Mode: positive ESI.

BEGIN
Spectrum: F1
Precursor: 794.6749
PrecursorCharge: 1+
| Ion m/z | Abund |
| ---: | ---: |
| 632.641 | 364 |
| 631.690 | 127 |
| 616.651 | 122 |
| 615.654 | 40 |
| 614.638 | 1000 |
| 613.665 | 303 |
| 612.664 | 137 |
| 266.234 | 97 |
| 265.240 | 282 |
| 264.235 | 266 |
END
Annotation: Ion formula probably C48H90NO7+. What was isolated is the M+2 isotope of that ion. It comes off at 60.8 min.

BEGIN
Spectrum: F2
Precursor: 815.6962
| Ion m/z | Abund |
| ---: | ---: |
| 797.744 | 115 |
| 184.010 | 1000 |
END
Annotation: Ion formula probably C47H96N2O6P+. It comes off at 60.8 min.

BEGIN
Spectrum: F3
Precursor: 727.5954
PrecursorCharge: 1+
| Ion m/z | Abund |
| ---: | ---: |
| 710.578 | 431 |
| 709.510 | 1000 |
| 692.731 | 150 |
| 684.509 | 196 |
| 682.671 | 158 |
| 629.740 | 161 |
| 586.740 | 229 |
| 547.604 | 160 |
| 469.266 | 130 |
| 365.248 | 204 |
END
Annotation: Ion formula probably C45H79N2O5+. Another ion of the same compound would help confirm this. It comes off at 60.8 min.

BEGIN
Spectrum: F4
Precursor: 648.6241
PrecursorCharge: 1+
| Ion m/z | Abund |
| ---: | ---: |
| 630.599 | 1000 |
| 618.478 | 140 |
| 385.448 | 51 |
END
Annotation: Ion formula probably C42H82NO3+. This scan alone may not settle the call. It comes off at 60.9 min.

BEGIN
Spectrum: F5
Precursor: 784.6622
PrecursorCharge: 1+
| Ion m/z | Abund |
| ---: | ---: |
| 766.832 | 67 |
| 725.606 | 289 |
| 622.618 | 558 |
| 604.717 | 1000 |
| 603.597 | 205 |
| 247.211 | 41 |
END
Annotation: Ion formula probably C46H90NO8+. Some main peaks are unassigned, so the spectrum may be mixed. It comes off at 60.9 min.

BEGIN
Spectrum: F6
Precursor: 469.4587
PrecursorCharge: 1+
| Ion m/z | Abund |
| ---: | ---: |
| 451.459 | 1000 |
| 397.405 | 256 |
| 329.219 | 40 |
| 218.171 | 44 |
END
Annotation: Ion formula probably C30H61O3+. This scan alone may not settle the call. Some main peaks are unassigned, so the spectrum may be mixed. It comes off at 60.9 min.

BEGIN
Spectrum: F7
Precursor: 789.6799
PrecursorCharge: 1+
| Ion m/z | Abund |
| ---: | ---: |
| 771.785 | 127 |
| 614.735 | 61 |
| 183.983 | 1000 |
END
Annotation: Composition C45H94N2O6P+; not identified further. This scan alone may not settle the call. Some main peaks are unassigned, so the spectrum may be mixed. It comes off at 60.9 min.

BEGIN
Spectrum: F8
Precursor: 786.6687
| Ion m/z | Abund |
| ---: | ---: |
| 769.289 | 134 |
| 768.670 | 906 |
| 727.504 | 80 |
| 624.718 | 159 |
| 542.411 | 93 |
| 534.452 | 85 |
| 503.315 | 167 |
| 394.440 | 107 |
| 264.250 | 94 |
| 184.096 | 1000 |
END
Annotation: Ion formula probably C46H90NO8+. What was isolated is the M+2 isotope of that ion. It comes off at 61.0 min.

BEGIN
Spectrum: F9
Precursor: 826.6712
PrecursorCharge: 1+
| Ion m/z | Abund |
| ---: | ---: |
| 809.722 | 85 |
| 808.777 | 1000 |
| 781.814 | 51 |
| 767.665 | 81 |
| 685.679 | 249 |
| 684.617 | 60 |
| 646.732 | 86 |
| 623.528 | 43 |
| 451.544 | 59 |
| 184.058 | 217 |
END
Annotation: Ion formula probably C48H92NO9+. This scan alone may not settle the call. It comes off at 61.0 min.

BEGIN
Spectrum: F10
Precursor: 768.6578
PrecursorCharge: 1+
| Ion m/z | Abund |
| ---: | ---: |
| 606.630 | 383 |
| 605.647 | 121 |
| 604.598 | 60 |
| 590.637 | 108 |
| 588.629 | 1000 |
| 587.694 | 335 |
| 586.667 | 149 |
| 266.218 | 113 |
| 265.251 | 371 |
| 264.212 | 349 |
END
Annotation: Ion formula probably C46H88NO7+. What was isolated is the M+2 isotope of that ion. It comes off at 61.0 min.

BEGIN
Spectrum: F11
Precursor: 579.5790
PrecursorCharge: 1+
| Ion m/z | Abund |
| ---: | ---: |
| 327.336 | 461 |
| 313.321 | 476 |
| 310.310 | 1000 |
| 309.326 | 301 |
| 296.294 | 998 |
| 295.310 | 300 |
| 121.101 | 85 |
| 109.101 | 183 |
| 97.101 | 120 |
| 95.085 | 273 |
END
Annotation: Fragment formulas: 327.336 C20H43N2O+, 313.321 C19H41N2O+, 310.310 C20H40NO+, 309.326 C20H41N2+, 296.294 C19H38NO+, 295.310 C19H39N2+. Tentatively N-[2-(heptadecanoylamino)ethyl]octadecanamide, CCCCCCCCCCCCCCCCCC(=O)NCCNC(=O)CCCCCCCCCCCCCCCC or a related isomer (C37H74N2O2, [M+H]+). It comes off at 61.0 min.
Ranked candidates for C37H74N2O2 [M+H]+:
  60% N-[2-(heptadecanoylamino)ethyl]octadecanamide, CCCCCCCCCCCCCCCCCC(=O)NCCNC(=O)CCCCCCCCCCCCCCCC
  4% N-[(octadecanoylamino)methyl]octadecanamide, CCCCCCCCCCCCCCCCCC(=O)NCNC(=O)CCCCCCCCCCCCCCCCC
  36% other

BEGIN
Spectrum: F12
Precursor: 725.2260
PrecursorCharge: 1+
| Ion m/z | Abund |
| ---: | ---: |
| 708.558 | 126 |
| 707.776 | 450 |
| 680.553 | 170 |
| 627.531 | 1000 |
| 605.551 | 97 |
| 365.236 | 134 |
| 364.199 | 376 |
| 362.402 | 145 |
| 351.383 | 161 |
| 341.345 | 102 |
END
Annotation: Ion formula probably C33H41O18+. This scan alone may not settle the call. Some main peaks are unassigned, so the spectrum may be mixed. It comes off at 61.1 min.

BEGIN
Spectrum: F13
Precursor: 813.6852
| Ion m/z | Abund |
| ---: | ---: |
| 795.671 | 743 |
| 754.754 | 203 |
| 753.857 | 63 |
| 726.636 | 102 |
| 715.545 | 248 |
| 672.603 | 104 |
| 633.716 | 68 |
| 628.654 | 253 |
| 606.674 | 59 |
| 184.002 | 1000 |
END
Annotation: Ion formula probably C47H94N2O6P+. This scan alone may not settle the call. It comes off at 61.1 min.

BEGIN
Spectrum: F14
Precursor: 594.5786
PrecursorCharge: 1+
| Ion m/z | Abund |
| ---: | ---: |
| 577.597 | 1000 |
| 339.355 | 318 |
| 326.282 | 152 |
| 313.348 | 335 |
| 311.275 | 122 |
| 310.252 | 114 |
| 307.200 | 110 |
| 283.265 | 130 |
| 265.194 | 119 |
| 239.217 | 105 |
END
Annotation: Ion formula probably C38H76NO3+. It comes off at 61.2 min.

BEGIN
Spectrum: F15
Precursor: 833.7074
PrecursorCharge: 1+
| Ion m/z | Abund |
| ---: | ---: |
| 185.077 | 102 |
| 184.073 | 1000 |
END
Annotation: C47H98N2O7P+; most likely C47H97N2O7P as [M+H]+. No structure assigned. It comes off at 61.2 min.

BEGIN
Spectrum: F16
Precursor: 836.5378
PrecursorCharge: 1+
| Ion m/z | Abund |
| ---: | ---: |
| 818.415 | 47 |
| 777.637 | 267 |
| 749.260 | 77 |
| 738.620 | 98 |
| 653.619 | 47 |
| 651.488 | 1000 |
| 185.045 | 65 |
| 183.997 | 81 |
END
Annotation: Composition C46H79NO10P+; not identified further. Likely class: Glycerophospholipids. This scan alone may not settle the call. It comes off at 61.2 min.

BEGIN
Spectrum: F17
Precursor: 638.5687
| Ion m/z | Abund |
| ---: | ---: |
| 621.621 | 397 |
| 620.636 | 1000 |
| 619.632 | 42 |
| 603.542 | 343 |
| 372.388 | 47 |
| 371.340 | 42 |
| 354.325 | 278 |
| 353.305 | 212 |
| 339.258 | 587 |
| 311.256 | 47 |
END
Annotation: Ion formula probably C39H76NO5+. Some main peaks are unassigned, so the spectrum may be mixed. It comes off at 61.2 min.

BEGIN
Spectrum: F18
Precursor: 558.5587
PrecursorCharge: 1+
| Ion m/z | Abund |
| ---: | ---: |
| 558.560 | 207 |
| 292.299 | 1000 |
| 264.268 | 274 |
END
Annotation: Main product ions: 292.299 C20H38N+, 264.268 C18H34N+. C38H72NO+; most likely C38H75NO3 as [M+H-2H2O]+. No structure assigned. It comes off at 61.3 min.

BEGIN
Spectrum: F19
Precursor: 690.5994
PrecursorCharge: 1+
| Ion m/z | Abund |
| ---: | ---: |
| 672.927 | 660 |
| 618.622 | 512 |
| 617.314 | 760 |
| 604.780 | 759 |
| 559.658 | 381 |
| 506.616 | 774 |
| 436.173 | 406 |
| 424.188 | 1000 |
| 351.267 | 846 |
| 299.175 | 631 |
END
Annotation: Ion formula probably C43H80NO5+. This scan alone may not settle the call. It comes off at 61.3 min.

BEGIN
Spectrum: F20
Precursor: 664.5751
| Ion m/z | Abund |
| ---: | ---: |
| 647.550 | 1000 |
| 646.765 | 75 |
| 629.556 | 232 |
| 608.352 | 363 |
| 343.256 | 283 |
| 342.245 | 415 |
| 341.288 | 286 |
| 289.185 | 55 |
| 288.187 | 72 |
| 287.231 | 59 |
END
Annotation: Losses from the precursor: NH3 to 647.550. Ion formula probably C41H76NO5+. What was isolated is the M+2 isotope of that ion. It comes off at 61.3 min.

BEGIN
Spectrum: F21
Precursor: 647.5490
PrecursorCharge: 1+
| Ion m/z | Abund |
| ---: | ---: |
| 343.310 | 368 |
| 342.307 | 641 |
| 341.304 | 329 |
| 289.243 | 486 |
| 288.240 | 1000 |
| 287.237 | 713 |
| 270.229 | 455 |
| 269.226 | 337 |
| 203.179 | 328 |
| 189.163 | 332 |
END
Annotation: No formula scored well. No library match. It comes off at 61.4 min.

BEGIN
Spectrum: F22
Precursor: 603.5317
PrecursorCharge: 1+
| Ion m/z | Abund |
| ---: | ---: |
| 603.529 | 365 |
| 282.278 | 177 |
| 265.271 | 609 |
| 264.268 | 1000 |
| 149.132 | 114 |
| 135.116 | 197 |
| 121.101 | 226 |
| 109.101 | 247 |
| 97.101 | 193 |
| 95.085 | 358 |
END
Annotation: Composition C39H71O4+; not identified further. This scan alone may not settle the call. Some main peaks are unassigned, so the spectrum may be mixed. It comes off at 61.4 min.

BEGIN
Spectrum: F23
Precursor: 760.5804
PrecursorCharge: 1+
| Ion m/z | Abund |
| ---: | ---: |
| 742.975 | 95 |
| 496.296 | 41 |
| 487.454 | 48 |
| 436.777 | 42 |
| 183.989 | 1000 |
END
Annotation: Composition C42H83NO8P+; not identified further. This scan alone may not settle the call. It comes off at 61.4 min.

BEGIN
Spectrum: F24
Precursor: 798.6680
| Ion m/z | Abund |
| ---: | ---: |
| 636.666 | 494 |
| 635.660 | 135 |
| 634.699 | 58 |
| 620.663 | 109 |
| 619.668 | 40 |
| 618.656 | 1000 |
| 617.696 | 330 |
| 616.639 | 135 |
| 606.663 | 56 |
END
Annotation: A weak lead: HexCer 41:2;O2, C47H89NO8, [M+H]+. What was isolated is the M+2 isotope of that ion. It comes off at 61.4 min.

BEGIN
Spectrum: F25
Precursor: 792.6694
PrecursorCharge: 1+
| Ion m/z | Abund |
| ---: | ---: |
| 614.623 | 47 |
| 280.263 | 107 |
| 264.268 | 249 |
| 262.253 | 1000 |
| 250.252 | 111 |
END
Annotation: Assigned ions: 264.268 C18H34N+, 262.253 C18H32N+. A weak lead: HexCer 42:2;O2, C48H91NO8, [M+H-H2O]+. It comes off at 61.5 min.

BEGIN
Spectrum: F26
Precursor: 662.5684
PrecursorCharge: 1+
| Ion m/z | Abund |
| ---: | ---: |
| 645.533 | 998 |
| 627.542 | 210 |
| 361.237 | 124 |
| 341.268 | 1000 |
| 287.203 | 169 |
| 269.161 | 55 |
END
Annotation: Ion formula probably C41H76NO5+. This scan alone may not settle the call. It comes off at 61.6 min.

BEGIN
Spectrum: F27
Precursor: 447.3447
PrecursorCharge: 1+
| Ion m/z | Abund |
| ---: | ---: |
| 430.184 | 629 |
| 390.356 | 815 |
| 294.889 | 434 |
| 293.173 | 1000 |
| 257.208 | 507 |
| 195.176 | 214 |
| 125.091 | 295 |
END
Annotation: C28H47O4+; most likely C28H46O4 as [M+H]+. No structure assigned. It comes off at 61.7 min.

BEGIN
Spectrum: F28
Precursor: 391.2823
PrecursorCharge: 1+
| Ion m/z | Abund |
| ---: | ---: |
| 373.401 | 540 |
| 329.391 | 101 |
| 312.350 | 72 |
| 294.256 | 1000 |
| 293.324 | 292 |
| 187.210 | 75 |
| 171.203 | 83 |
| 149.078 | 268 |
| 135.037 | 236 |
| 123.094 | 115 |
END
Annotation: Ion formula probably C24H39O4+. This scan alone may not settle the call. It comes off at 61.7 min.

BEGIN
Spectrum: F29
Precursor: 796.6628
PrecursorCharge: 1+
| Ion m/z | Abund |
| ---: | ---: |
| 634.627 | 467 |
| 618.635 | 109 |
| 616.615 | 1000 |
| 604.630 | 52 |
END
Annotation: C47H90NO8+; most likely C47H89NO8 as [M+H]+. No structure assigned. Likely class: Sphingolipids. This scan alone may not settle the call. It comes off at 61.7 min.

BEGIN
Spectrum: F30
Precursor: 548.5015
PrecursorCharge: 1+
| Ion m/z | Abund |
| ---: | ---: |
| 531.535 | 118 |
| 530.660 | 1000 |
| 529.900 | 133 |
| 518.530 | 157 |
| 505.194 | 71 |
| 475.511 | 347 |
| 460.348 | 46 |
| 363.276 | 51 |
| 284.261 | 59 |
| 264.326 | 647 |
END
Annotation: Ion formula probably C35H66NO3+. This scan alone may not settle the call. Some main peaks are unassigned, so the spectrum may be mixed. It comes off at 61.7 min.

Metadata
Organism or sample type: Mus musculus
MS platform: LTQ Orbitrap Velos
Extract: MPLEx chloroform/methanol, lipid phase
Method: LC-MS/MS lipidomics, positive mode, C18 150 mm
Time: 6 days
Material: brain cortex
Strain: C57BL/6J
Treatment: wild-type West Nile virus
Dataset: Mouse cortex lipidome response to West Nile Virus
